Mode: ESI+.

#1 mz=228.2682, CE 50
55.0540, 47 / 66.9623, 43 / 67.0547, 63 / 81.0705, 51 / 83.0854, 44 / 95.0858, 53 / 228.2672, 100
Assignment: Ion formula probably C15H34N+. The spectrum may be mixed. Elutes at 209 s.

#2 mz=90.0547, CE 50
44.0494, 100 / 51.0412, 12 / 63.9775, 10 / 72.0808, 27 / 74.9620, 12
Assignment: Ion C3H8NO2+, likely [M+H]+ of C3H7NO2; structure open. Elutes at 209 s.
Annotated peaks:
  44.0494 = C2H6N+
Possible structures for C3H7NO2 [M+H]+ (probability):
  Sarcosine, CNCC(=O)O, p=0.34
  beta-Alanine, NCCC(=O)O, p=0.04
  none of these, p=0.62

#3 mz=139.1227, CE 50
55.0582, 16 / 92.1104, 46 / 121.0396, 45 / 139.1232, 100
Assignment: Composition C8H15N2+; not identified further. A better scan would help confirm this. Much of the strong signal is not assigned to this ion. The spectrum may be mixed. Elutes at 206 s.

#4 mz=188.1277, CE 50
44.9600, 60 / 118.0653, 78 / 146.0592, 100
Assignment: Ion formula probably C9H18NO3+. A better scan would help confirm this. Much of the strong signal is not assigned to this ion. Elutes at 208 s.

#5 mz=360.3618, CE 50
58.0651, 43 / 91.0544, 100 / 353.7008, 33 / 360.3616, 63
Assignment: [M]+ of C25H46N; a weak lead is Cetalkonium, CCCCCCCCCCCCCCCC[N+](C)(C)Cc1ccccc1 or something close to it. Class: Benzene and substituted derivatives. Elutes at 209 s.
Annotated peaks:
  58.0651 = C3H8N+
  91.0544 = C7H7+
  360.3616 = C25H46N+ precursor
Possible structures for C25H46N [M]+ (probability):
  Cetalkonium, CCCCCCCCCCCCCCCC[N+](C)(C)Cc1ccccc1, p=0.63
  none of these, p=0.37

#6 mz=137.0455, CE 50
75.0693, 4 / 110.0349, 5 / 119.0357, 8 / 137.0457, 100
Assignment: [M+H]+ of C5H4N4O; a weak lead is Allopurinol, Oc1ncnc2n[nH]cc12 or something close to it. Elutes at 207 s.
Annotated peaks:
  110.0349 = C4H4N3O+
  119.0357 = C5H3N4+
  137.0457 = C5H5N4O+ precursor
Possible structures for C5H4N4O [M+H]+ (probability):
  Allopurinol, Oc1ncnc2n[nH]cc12, p=0.49
  Hypoxanthine, Oc1ncnc2nc[nH]c12, p=0.08
  9-hydroxypurine, On1cnc2cncnc21, p=0.06
  none of these, p=0.37

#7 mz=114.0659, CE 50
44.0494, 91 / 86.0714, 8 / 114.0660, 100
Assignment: [M+H]+ of C4H7N3O, probably Creatinine, CN1CC(=O)NC1=N. Elutes at 206 s.
Annotated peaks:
  44.0494 = C2H6N+
  86.0714 = C3H8N3+
  114.0660 = C4H8N3O+ precursor
Possible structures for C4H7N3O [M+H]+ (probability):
  Creatinine, CN1CC(=O)NC1=N, p=0.85
  none of these, p=0.15

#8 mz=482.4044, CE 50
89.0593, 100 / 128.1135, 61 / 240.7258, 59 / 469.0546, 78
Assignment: Composition C25H56NO7+; not identified further. A better scan would help confirm this. Much of the strong signal is not assigned to this ion. Elutes at 207 s.

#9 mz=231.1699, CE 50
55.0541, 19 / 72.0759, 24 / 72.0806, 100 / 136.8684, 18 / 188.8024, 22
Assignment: Ion C11H23N2O3+, likely [M+H]+ of C11H22N2O3; structure open. Class: Carboxylic acids and derivatives. Elutes at 206 s.
Annotated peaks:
  55.0541 = C4H7+
  72.0806 = C4H10N+
Possible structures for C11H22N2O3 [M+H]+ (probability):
  ValylIsoleucine, CCC(C)C(NC(=O)C(N)C(C)C)C(=O)O, p=0.29
  Valylleucine, CC(C)CC(NC(=O)C(N)C(C)C)C(=O)O, p=0.12
  none of these, p=0.59

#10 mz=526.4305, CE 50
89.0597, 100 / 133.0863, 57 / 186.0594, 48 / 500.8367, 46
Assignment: Ion formula probably C27H60NO8+. A better scan would help confirm this. Elutes at 203 s.

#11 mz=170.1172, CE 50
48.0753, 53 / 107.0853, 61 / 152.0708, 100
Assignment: Ion formula probably C9H16NO2+. Much of the strong signal is not assigned to this ion. Elutes at 207 s.

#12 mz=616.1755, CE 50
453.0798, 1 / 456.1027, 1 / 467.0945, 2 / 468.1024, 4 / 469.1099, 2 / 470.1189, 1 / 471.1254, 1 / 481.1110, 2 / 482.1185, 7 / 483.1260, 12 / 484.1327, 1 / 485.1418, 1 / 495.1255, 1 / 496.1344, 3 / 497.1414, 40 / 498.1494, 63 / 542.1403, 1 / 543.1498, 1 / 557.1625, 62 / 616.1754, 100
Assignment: Ranked ion formulas (unconfirmed): C24H36NNaO14P+ (score 0.35, explains 100%). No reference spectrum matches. Elutes at 203 s.

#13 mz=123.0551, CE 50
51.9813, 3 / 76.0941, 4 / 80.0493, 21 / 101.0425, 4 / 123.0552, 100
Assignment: Ion C6H7N2O+, likely [M+H]+ of C6H6N2O; structure open. Elutes at 205 s.
Annotated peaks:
  80.0493 = C5H6N+
  123.0552 = C6H7N2O+ precursor
Possible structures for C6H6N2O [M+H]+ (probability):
  Nicotinamide, NC(=O)c1cccnc1, p=0.43
  Isonicotinamide, NC(=O)c1ccncc1, p=0.09
  4H-pyrrolo[1,2-e][1,2,5]oxadiazine, C1=NOc2cccn2C1, p=0.05
  none of these, p=0.43

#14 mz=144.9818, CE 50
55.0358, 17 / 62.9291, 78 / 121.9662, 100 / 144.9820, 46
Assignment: Likely inorganic or metal-containing ion. A better scan would help confirm this. Elutes at 205 s.

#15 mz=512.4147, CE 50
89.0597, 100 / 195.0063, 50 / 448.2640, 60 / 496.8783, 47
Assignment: Ion formula probably C26H58NO8+. Elutes at 204 s.

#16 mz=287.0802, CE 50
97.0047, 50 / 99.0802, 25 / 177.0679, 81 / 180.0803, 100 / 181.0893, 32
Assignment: Ion formula probably C9H21O6P2+. A better scan would help confirm this. Elutes at 205 s.
Annotated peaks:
  97.0047 = CH6O3P+
  99.0802 = C6H11O+
  177.0679 = C7H14O3P+

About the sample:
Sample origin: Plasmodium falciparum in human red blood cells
Mass spectrometer: Thermo Orbitrap Exploris 240
Health: infected
Dose: 41 µM
Time: 8 h
Material: red blood cells
Strain: PfD7-GFP
Run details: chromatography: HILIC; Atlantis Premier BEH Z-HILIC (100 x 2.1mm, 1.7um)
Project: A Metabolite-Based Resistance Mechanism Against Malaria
